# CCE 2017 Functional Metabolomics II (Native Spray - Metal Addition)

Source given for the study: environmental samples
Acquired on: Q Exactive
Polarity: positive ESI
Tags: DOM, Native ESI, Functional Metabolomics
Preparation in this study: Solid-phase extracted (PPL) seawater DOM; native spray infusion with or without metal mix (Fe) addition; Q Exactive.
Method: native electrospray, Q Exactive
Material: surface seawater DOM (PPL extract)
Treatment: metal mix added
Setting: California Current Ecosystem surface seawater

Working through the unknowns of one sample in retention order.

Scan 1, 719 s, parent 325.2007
[111.0444, 5][C6H7O2+]  [153.0547, 9][C8H9O3+ (C10H20O2 lost)]  [181.0495, 7][C9H9O4+ (C9H20O lost)]  [181.0858, 5][C10H13O3+ (C8H16O2 lost)]  [191.1068, 5][C12H15O2+ (C6H14O3 lost)]
[209.1172, 100][C12H17O3+ (C6H12O2 lost)]  [237.1120, 96][C13H17O4+ (C5H12O lost)]  [269.1384, 22][C14H21O5+ (C4H8 lost)]  [293.1748, 13][C17H25O4+ (CH4O lost)]  [325.2028, 6][C18H29O5+ (precursor)]
ID: C18H29O5+; most likely C18H28O5 as [M+H]+. No structure assigned. Estimated probability 0.84.

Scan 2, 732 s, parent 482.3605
[86.0970, 8][C5H12N+]  [104.1074, 100][C5H14NO+]  [125.0000, 6][C2H6O4P+]  [184.0735, 13][C5H15NO4P+]  [482.3601, 23][C24H53NO6P+ (precursor)]
ID: Likely the lipid LPC O-16:0 (C24H52NO6P, [M+H]+). Estimated probability 0.84.

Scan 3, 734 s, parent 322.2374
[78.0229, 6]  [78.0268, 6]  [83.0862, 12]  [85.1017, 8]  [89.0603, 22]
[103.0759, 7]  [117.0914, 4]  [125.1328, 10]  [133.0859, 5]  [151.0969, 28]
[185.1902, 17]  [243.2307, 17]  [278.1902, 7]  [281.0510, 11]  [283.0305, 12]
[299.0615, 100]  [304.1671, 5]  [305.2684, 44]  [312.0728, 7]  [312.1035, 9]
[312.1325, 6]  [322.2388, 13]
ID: Low-mass fragments fit 125.1328 C9H17+, 103.0759 C5H11O2+, 89.0603 C4H9O2+, 85.1017 C6H13+, 83.0862 C6H11+. No formula scored well. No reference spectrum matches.

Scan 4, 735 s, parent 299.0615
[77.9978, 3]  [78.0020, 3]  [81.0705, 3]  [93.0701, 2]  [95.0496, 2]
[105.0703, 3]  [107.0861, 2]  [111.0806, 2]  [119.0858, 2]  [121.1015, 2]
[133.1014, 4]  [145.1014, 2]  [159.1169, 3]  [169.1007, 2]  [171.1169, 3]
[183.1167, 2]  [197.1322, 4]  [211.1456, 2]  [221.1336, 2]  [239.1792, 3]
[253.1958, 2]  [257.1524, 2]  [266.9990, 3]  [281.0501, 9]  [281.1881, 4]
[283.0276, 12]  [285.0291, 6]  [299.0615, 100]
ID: Reads as metal adduct ion. This scan alone may not settle the call. Estimated probability 0.73.

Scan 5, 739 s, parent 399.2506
[83.0862, 25][C6H11+]  [98.9847, 21][H4O4P+]  [101.0964, 23][C6H13O+ from *CCOCCCC]  [125.0003, 5][C2H6O4P+]  [143.0102, 15][C2H8O5P+]
[199.0729, 100][C6H16O5P+]  [243.1002, 5][C8H20O6P+ (C10H20O lost)]  [299.1617, 42]  [312.0400, 5]  [312.0706, 4]
[399.2516, 7][C18H40O7P+ (precursor)]
ID: Likely Tri(butoxyethyl)phosphate, CCCCOCCOP(=O)(OCCOCCCC)OCCOCCCC (C18H39O7P, [M+H]+). Estimated probability 0.88.
Ranked candidates for C18H39O7P [M+H]+: 88% Tri(butoxyethyl)phosphate, CCCCOCCOP(=O)(OCCOCCCC)OCCOCCCC; 12% not listed

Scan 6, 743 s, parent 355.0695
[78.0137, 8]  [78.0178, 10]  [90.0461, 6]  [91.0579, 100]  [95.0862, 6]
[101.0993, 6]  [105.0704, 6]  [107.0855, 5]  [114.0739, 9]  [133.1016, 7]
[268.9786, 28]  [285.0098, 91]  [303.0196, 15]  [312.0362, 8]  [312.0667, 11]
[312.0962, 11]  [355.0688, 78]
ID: Reads as siloxane background ion. This scan alone may not settle the call. Estimated probability 0.93.

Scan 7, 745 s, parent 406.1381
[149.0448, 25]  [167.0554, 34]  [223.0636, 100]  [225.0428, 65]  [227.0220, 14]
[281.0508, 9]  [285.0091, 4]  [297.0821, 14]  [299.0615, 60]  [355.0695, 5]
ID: Reads as siloxane background ion. Estimated probability 0.95.

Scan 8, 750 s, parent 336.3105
[83.0862, 15][C6H11+]  [85.1018, 32][C6H13+]  [89.0602, 60]  [95.0862, 4][C7H11+]  [97.1017, 7][C7H13+]
[117.0913, 14][C6H13O2+]  [125.1328, 15][C9H17+]  [129.1279, 9][C8H17O+]  [133.0865, 17]  [151.0965, 100][C6H15O4+ (C12H27N lost)]
[185.1901, 22]  [243.2319, 31][C15H31O2+ (C3H11NO2 lost)]  [319.2841, 88]
ID: [M+NH4]+ of C18H38O4; a weak lead is Triethylene Glycol Monododecyl Ether, CCCCCCCCCCCCOCCOCCOCCO or something close to it. Estimated probability 0.69.
Ranked candidates for C18H38O4 [M+NH4]+: 69% Triethylene Glycol Monododecyl Ether, CCCCCCCCCCCCOCCOCCOCCO; 6% 2-[2-[2-(10-methylundecoxy)ethoxy]ethoxy]ethanol, CC(C)CCCCCCCCCOCCOCCOCCO; 5% 2-[2-[2-(3-methylundecoxy)ethoxy]ethoxy]ethanol, CCCCCCCCC(C)CCOCCOCCOCCO; 4% 2-[2-[2-(9-methylundecoxy)ethoxy]ethoxy]ethanol, CCC(C)CCCCCCCCOCCOCCOCCO; 3% 2-[2-[2-(5-methylundecoxy)ethoxy]ethoxy]ethanol, CCCCCCC(C)CCCCOCCOCCOCCO; 13% not listed

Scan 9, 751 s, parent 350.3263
[85.1018, 40][C6H13+]  [89.0603, 59]  [107.0704, 5][C4H11O3+]  [133.0861, 22]  [151.0966, 100][C6H15O4+ (C13H29N lost)]
[227.2007, 11]  [332.7386, 7]  [333.2999, 27]
ID: Likely 2-[2-(2-tridecoxyethoxy)ethoxy]ethanol, CCCCCCCCCCCCCOCCOCCOCCO or a close isomer (C19H40O4, [M+NH4]+). Estimated probability 0.71.
Ranked candidates for C19H40O4 [M+NH4]+: 71% 2-[2-(2-tridecoxyethoxy)ethoxy]ethanol, CCCCCCCCCCCCCOCCOCCOCCO; 29% not listed

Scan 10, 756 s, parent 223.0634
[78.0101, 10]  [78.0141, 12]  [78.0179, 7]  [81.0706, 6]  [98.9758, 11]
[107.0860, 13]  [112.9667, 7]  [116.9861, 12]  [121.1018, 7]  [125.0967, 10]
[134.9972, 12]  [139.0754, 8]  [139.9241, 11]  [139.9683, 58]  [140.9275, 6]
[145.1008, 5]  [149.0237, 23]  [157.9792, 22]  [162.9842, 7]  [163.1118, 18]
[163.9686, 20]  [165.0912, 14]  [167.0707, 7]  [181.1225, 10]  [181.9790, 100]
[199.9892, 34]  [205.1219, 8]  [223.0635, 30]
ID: Low-mass fragments fit 125.0967 C8H13O+, 107.0860 C8H11+, 81.0706 C6H9+. No formula scored well. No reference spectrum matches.

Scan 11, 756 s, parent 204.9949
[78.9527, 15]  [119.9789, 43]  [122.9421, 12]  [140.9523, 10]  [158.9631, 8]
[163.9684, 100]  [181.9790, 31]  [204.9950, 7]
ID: Reads as inorganic or metal-containing ion. Estimated probability 0.80.

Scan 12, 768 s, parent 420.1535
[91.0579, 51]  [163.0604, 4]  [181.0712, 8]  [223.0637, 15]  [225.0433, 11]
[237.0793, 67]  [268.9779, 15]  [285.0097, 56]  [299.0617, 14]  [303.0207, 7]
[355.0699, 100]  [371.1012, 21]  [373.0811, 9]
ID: Reads as siloxane background ion. Estimated probability 0.95.

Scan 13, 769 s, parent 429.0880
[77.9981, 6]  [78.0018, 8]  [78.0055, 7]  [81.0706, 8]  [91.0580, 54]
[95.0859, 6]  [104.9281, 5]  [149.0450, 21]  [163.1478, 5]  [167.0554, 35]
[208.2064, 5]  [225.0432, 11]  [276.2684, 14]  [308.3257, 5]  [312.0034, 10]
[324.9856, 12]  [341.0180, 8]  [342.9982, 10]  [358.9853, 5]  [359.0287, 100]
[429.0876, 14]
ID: Reads as siloxane background ion. Estimated probability 0.95.

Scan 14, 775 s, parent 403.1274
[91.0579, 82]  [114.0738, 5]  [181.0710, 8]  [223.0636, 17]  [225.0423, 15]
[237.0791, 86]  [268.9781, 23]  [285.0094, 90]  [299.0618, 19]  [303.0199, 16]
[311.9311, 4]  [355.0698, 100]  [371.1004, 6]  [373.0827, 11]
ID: Reads as siloxane background ion. Estimated probability 0.95.

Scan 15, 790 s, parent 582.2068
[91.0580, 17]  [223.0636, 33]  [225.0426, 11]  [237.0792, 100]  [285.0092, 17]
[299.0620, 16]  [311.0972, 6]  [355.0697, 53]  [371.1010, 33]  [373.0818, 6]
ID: Reads as siloxane background ion. This scan alone may not settle the call. Estimated probability 0.93.

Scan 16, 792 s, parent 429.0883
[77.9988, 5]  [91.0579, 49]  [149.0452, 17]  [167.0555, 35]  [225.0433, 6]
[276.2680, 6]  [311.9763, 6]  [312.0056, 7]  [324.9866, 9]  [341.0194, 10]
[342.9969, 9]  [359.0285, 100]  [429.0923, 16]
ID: Reads as siloxane background ion. Estimated probability 0.95.

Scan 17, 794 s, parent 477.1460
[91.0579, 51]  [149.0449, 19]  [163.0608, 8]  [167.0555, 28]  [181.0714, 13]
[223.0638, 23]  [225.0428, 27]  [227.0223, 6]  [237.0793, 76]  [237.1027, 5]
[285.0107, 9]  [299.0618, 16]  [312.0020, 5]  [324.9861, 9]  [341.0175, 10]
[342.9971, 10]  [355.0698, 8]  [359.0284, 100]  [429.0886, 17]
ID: Reads as siloxane background ion. Estimated probability 0.95.

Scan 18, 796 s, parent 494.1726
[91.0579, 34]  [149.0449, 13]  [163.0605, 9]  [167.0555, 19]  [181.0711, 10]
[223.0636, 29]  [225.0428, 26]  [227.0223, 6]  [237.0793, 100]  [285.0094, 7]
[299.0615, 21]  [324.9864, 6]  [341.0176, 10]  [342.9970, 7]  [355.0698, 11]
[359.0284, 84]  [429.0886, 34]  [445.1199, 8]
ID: Reads as siloxane background ion. Estimated probability 0.95.

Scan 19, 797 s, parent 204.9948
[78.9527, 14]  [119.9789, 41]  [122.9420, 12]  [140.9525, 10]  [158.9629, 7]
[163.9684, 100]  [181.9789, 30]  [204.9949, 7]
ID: Reads as inorganic or metal-containing ion. Estimated probability 0.80.
